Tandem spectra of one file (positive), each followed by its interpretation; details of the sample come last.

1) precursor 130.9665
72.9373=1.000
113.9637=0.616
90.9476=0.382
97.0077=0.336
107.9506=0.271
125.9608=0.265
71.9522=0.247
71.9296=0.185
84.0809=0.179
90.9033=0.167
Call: Reads as inorganic or metal-containing ion. Confidence 0.80. Retention time: 3.1 min.

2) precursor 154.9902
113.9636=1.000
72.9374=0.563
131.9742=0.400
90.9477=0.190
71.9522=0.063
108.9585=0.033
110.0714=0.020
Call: Reads as inorganic or metal-containing ion. Confidence 0.80. Retention time: 3.4 min.

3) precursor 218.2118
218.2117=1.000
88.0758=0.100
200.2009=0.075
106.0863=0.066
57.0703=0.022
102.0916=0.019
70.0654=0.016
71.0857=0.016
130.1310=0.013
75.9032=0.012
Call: Fragments: 200.2009 C12H26NO+, 106.0863 C4H12NO2+, 88.0758 C4H10NO+, 57.0703 C4H9+. Tentatively 2-[2-hydroxyethyl(octyl)amino]ethanol, CCCCCCCCN(CCO)CCO (C12H27NO2, [M+H]+). Likely class: Organonitrogen compounds. Confidence 0.58. Retention time: 3.4 min.
Ranked candidates: 58% 2-[2-hydroxyethyl(octyl)amino]ethanol, CCCCCCCCN(CCO)CCO as [M+H]+; 7% Dodecanoic acid, CCCCCCCCCCCC(=O)O as [M+NH4]+; 35% none of these

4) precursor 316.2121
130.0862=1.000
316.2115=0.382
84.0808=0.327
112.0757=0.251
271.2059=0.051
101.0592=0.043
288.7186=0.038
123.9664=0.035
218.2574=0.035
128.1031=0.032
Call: Fragments: 130.0862 C6H12NO2+, 112.0757 C6H10NO+, 101.0592 C5H9O2+, 84.0808 C5H10N+. Ion C16H30NO5+, likely [M+H]+ of C16H29NO5; structure open. Confidence 0.72. Retention time: 2.8 min.

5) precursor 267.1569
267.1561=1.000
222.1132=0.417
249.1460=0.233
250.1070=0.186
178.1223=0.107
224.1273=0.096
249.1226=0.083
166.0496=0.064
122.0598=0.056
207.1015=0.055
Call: Best ion formula, uncertain: C13H24NaO4+. Retention time: 2.9 min.

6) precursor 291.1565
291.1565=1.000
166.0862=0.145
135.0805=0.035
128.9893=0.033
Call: Best ion formula, uncertain: C15H24NaO4+. A better scan would help confirm this. Retention time: 3.1 min.

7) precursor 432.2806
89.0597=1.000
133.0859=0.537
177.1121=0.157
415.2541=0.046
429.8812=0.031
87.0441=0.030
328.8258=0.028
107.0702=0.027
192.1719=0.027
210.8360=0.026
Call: Assigned ions: 177.1121 C8H17O4+, 133.0859 C6H13O3+, 89.0597 C4H9O2+. Likely Nonaethylene glycol, OCCOCCOCCOCCOCCOCCOCCOCCOCCO (C18H38O10, [M+NH4]+). Likely class: Organooxygen compounds. Confidence 0.87. Retention time: 2.6 min.
Ranked candidates for C18H38O10 [M+NH4]+: 87% Nonaethylene glycol, OCCOCCOCCOCCOCCOCCOCCOCCOCCO; 13% none of these

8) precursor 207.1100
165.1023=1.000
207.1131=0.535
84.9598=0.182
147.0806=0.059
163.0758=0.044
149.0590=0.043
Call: Ion C11H15N2O2+, likely [M+H]+ of C11H14N2O2; structure open. Confidence 0.85. Retention time: 2.9 min.

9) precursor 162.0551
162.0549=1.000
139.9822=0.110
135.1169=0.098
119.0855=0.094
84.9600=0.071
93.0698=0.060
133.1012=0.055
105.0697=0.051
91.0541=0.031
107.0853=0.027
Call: Best ion formula, uncertain: C9H8NO2+. A better scan would help confirm this. Retention time: 2.8 min.

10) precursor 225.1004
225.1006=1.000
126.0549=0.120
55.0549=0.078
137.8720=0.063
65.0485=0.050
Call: Best ion formula, uncertain: C12H14N2NaO+. This ion alone may not settle the call. Retention time: 3.3 min.

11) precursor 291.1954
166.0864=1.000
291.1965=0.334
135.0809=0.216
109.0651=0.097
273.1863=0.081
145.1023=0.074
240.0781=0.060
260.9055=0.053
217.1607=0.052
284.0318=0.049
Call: The ion is C18H27O3+. A better scan would help confirm this. Much of the strong signal is not assigned to this ion. Retention time: 3.0 min.

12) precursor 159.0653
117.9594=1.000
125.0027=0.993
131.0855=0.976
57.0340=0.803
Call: Best ion formula, uncertain: C7H11O4+. A better scan would help confirm this. Retention time: 3.0 min.

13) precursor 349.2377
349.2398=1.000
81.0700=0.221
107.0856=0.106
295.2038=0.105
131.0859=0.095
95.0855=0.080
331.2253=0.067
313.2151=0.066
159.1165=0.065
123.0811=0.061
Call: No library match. No confident formula. Fragments with one fitting formula: 159.1165 C12H15+, 131.0859 C10H11+, 123.0811 C8H11O+, 107.0856 C8H11+, 95.0855 C7H11+, 81.0700 C6H9+. Retention time: 3.0 min.

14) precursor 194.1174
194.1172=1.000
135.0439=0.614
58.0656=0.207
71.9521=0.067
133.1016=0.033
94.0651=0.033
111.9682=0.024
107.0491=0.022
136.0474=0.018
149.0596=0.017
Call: Tentatively (4-carboxyphenyl)methyl-trimethylazanium, C[N+](C)(C)Cc1ccc(C(=O)O)cc1 (C11H16NO2, [M]+). Confidence 0.56. Retention time: 2.8 min.
Ranked candidates for C11H16NO2 [M]+: 56% (4-carboxyphenyl)methyl-trimethylazanium, C[N+](C)(C)Cc1ccc(C(=O)O)cc1; 6% (3-carboxyphenyl)methyl-trimethylazanium, C[N+](C)(C)Cc1cccc(C(=O)O)c1; 38% none of these

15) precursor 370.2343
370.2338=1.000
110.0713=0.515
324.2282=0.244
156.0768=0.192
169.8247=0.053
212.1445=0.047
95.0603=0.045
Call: Assigned ions: 324.2282 C17H30N3O3+, 156.0768 C6H10N3O2+, 110.0713 C5H8N3+, 95.0603 C5H7N2+. Best ion formula, uncertain: C18H32N3O5+. Likely class: Carboxylic acids and derivatives. Confidence 0.84. Retention time: 2.6 min.

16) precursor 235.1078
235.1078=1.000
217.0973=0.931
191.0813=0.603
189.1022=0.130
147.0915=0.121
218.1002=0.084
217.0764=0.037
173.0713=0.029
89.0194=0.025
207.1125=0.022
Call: Tentatively 4-(2-hydroxyethyl)-6,7-dimethyl-1H-quinoxaline-2,3-dione, Cc1cc2[nH]c(=O)c(=O)n(CCO)c2cc1C (C12H14N2O3, [M+H]+). Confidence 0.56. Retention time: 2.9 min.
Ranked candidates for C12H14N2O3 [M+H]+: 56% 4-(2-hydroxyethyl)-6,7-dimethyl-1H-quinoxaline-2,3-dione, Cc1cc2[nH]c(=O)c(=O)n(CCO)c2cc1C; 44% none of these

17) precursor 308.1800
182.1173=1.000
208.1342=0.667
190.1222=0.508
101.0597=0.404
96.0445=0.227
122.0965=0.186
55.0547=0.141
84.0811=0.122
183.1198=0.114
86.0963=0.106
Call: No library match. No confident formula. Fragments with one fitting formula: 122.0965 C8H12N+, 101.0597 C5H9O2+, 96.0445 C5H6NO+, 86.0963 C5H12N+, 84.0811 C5H10N+, 55.0547 C4H7+. Retention time: 2.6 min.

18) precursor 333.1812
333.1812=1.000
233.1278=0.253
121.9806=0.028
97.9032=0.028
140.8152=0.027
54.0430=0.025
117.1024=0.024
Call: Fragments: 233.1278 C13H17N2O2+, 117.1024 C5H13N2O+. Best ion formula, uncertain: C18H25N2O4+. Confidence 0.66. Retention time: 2.6 min.

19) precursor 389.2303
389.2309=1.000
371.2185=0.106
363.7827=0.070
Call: Ion C21H34NaO5+, likely [M+Na]+ of C21H34O5; structure open. A better scan would help confirm this. Confidence 0.71. Retention time: 2.9 min.
Ranked candidates for C21H34O5 [M+Na]+: 36% Arbaprostil, CCCCCC(C)(O)C=CC1C(O)CC(=O)C1CC=CCCCC(=O)O; 64% none of these

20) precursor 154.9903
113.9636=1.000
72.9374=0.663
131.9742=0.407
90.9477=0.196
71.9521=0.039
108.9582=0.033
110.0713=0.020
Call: Reads as inorganic or metal-containing ion. Confidence 0.80. Retention time: 2.6 min.

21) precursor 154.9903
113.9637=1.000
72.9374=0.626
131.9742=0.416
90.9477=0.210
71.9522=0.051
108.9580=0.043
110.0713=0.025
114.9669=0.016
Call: Reads as inorganic or metal-containing ion. Confidence 0.80. Retention time: 3.0 min.

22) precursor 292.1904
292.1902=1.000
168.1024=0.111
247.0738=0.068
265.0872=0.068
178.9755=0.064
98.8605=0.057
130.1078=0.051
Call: Best ion formula, uncertain: C17H26NO3+. Retention time: 3.2 min.

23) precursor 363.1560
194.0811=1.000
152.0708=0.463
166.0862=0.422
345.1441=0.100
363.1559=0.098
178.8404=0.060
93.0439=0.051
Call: Best ion formula, uncertain: C18H23N2O6+. Confidence 0.50. Retention time: 2.9 min.

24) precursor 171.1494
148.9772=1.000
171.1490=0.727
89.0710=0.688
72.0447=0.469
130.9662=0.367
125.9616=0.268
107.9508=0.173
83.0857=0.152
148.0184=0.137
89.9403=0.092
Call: Best ion formula, uncertain: C9H19N2O+. Retention time: 2.8 min.

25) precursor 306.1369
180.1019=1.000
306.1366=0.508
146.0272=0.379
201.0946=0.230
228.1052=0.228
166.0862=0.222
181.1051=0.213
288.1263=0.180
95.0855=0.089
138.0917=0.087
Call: Ion C13H24NO5S+, likely [M+H]+ of C13H23NO5S; structure open. Likely class: Carboxylic acids and derivatives. A better scan would help confirm this. Confidence 0.92. Retention time: 3.3 min.

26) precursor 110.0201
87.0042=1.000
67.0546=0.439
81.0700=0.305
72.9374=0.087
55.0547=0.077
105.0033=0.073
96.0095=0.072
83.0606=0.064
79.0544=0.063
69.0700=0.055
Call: Likely magnesium adduct ion: MgC2H4N3O+. A better scan would help confirm this. Confidence 0.90. Retention time: 2.9 min.

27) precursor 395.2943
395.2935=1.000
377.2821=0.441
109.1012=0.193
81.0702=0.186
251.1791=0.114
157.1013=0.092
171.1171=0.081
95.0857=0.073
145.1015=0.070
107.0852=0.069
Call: The ion is C27H39O2+. Confidence 1.00. Retention time: 3.4 min.
Ranked candidates for C27H42O4 [M+H-2H2O]+: 17% Cryptogenin, CC(CO)CCC(=O)C(C)C1C(=O)CC2C3CC=C4CC(O)CCC4(C)C3CCC21C; 3% CC(CO)CCC(=O)C(C)C1CCC2C3CC=C4CC(O)CCC4(C)C3CC(=O)C12C; 80% none of these

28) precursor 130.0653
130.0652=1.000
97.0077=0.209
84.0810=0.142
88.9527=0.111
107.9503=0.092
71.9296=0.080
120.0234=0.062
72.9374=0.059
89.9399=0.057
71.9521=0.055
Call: Best ion formula, uncertain: C9H8N+. This ion alone may not settle the call. Retention time: 3.2 min.

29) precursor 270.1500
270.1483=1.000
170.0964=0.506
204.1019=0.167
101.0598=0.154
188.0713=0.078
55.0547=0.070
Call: Ion C17H20NO2+, likely [M+H]+ of C17H19NO2; structure open. Confidence 0.73. Retention time: 2.8 min.

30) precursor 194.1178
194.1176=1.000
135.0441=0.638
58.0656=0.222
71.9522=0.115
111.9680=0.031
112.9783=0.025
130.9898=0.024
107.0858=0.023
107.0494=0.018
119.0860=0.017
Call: Ion C11H16NO2+, likely [M]+ of C11H16NO2; structure open. Confidence 0.80. Retention time: 3.3 min.
Ranked candidates for C11H16NO2 [M]+: 48% (4-carboxyphenyl)methyl-trimethylazanium, C[N+](C)(C)Cc1ccc(C(=O)O)cc1; 3% (3-carboxyphenyl)methyl-trimethylazanium, C[N+](C)(C)Cc1cccc(C(=O)O)c1; 49% none of these

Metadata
Source: Rattus
Instrument: Q Exactive
Preparation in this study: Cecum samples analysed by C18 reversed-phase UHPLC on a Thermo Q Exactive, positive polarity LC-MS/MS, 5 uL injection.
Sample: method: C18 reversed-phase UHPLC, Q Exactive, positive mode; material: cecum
Data set: SEED - Rat Cecum
MassIVE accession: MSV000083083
